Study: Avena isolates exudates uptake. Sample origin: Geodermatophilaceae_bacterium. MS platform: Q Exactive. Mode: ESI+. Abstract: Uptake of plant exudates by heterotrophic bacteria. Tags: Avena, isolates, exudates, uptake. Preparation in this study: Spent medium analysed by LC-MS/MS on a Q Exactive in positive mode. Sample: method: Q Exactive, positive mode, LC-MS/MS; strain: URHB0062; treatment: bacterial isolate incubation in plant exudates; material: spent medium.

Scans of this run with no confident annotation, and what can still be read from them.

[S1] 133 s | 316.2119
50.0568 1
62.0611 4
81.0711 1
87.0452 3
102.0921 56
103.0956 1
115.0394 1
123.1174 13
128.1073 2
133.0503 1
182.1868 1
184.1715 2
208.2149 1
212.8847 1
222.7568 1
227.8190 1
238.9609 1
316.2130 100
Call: Small ions: 123.1174 C9H15+, 102.0921 C5H12NO+, 62.0611 C2H8NO+. No formula scored well. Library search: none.

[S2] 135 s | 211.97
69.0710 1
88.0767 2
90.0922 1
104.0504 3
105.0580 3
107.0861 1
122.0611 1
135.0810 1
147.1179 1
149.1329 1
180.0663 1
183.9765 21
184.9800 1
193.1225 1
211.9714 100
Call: No formula scored well. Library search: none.

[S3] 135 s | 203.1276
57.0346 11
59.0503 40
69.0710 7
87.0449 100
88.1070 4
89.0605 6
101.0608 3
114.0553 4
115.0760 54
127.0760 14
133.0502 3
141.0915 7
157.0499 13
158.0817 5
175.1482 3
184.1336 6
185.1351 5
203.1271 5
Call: Small ions: 158.0817 C7H12NO3+, 141.0915 C8H13O2+, 127.0760 C7H11O2+, 115.0760 C6H11O2+, 89.0605 C4H9O2+, 87.0449 C4H7O2+. No formula scored well. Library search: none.

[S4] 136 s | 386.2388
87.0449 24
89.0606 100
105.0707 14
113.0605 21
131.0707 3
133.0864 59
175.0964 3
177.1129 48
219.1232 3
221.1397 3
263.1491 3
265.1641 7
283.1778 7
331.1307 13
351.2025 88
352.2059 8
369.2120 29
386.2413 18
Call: Small ions: 133.0864 C6H13O3+, 113.0605 C6H9O2+, 105.0707 C8H9+, 89.0606 C4H9O2+, 87.0449 C4H7O2+. Possible markers: 133.0864 (polyethylene glycol unit), 89.0606 (polyethylene glycol unit). No formula scored well. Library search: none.

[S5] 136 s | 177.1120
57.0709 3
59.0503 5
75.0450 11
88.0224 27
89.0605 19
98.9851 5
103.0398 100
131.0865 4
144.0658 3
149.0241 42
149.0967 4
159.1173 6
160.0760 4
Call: Small ions: 103.0398 C4H7O3+, 89.0605 C4H9O2+, 75.0450 C3H7O2+. Possible markers: 89.0605 (polyethylene glycol unit). No formula scored well. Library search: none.

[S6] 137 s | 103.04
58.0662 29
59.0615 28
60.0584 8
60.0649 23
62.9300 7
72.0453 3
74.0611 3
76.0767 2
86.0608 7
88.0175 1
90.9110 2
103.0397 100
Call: No formula scored well. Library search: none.

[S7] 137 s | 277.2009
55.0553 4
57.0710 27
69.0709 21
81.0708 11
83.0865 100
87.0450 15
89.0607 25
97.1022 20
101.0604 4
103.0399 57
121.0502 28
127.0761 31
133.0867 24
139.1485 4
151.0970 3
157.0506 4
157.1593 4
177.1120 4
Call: Small ions: 133.0867 C6H13O3+, 103.0399 C4H7O3+, 97.1022 C7H13+, 89.0607 C4H9O2+, 87.0450 C4H7O2+, 83.0865 C6H11+, 81.0708 C6H9+, 69.0709 C5H9+. Possible markers: 133.0867 (polyethylene glycol unit), 89.0607 (polyethylene glycol unit). No formula scored well. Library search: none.

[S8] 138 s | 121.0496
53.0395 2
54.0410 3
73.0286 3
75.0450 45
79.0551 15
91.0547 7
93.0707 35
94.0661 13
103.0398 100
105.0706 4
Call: Small ions: 103.0398 C4H7O3+, 75.0450 C3H7O2+. No formula scored well. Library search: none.

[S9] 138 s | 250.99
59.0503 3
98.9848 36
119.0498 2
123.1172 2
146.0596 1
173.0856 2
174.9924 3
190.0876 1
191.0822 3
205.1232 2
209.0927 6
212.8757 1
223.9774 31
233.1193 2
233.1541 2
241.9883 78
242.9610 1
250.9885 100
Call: Reads as inorganic or metal-containing ion. Estimated probability 0.80.

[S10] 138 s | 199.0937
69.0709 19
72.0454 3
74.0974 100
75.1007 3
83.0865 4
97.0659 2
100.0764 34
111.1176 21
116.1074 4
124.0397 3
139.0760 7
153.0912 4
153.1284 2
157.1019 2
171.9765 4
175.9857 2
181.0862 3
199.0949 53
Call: Small ions: 69.0709 C5H9+. No formula scored well. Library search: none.

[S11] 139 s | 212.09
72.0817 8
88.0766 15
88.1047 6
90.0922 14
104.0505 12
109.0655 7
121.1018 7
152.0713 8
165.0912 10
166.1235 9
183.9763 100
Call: Small ions: 90.0922 C4H12NO+, 88.0766 C4H10NO+, 72.0817 C4H10N+. No formula scored well. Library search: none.

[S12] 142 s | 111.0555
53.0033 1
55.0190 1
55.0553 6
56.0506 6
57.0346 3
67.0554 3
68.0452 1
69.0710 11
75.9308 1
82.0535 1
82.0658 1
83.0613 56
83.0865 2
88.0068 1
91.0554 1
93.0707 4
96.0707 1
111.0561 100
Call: Small ions: 83.0613 C4H7N2+. No formula scored well. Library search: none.

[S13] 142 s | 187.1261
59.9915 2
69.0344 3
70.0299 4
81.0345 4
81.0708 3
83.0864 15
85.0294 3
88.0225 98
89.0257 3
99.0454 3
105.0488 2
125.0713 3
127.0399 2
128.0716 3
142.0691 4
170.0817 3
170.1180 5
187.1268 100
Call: Small ions: 83.0864 C6H11+. No formula scored well. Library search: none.

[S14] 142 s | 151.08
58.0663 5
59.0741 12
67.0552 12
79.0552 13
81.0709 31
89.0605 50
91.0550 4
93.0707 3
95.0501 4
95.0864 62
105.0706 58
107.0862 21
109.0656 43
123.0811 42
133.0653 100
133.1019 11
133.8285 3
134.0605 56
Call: Small ions: 89.0605 C4H9O2+. Possible markers: 89.0605 (polyethylene glycol unit). No formula scored well. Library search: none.

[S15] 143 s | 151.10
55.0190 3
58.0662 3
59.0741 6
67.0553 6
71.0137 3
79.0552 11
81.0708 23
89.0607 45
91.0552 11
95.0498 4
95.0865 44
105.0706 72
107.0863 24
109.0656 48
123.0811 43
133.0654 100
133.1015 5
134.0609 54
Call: Small ions: 123.0811 C8H11O+, 109.0656 C7H9O+, 107.0863 C8H11+, 105.0706 C8H9+, 95.0865 C7H11+, 91.0552 C7H7+, 81.0708 C6H9+, 79.0552 C6H7+. No formula scored well. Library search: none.

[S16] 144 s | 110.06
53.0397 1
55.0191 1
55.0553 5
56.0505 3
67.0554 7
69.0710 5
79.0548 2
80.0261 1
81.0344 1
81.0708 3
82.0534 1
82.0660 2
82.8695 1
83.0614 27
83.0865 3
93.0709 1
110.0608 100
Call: Small ions: 82.0660 C5H8N+, 79.0548 C6H7+. No formula scored well. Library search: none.

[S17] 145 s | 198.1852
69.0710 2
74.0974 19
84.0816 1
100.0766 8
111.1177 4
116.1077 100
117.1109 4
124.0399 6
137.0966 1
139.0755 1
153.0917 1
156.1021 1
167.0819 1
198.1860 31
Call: Small ions: 116.1077 C6H14NO+, 100.0766 C5H10NO+, 74.0974 C4H12N+. No formula scored well. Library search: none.

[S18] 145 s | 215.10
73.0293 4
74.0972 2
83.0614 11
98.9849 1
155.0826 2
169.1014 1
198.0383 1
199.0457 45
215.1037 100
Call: Small ions: 73.0293 C3H5O2+. No formula scored well. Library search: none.

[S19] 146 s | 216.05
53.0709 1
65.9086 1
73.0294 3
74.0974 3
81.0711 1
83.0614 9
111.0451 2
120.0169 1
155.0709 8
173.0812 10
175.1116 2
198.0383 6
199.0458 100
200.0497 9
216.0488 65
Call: No formula scored well. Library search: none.

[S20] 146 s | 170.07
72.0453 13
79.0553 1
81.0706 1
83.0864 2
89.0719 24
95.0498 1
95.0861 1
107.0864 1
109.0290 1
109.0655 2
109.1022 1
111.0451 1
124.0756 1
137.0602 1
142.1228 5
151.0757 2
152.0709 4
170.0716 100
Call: Small ions: 109.0655 C7H9O+, 89.0719 C3H9N2O+. No formula scored well. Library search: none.

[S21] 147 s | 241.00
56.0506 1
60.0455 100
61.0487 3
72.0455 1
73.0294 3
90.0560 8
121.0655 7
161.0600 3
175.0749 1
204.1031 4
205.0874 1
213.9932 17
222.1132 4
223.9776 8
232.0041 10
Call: No formula scored well. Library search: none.

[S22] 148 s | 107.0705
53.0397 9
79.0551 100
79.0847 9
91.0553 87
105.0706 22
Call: No formula scored well. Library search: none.

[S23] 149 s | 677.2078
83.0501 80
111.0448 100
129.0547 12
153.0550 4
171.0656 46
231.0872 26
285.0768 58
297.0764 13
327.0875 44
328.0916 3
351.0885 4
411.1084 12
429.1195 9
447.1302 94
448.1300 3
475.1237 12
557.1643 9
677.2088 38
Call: Small ions: 111.0448 C6H7O2+, 83.0501 C5H7O+. No formula scored well. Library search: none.

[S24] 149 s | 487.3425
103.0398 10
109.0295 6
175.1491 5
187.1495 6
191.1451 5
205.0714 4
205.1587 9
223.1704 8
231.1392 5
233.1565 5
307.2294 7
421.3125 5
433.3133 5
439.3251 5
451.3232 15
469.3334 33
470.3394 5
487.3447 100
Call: Small ions: 109.0295 C6H5O2+, 103.0398 C4H7O3+. No formula scored well. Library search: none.

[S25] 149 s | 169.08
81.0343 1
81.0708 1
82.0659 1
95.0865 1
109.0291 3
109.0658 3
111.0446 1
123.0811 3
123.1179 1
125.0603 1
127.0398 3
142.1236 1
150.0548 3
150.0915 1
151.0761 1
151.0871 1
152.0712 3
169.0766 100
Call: Small ions: 95.0865 C7H11+, 82.0659 C5H8N+, 81.0708 C6H9+. No formula scored well. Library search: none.
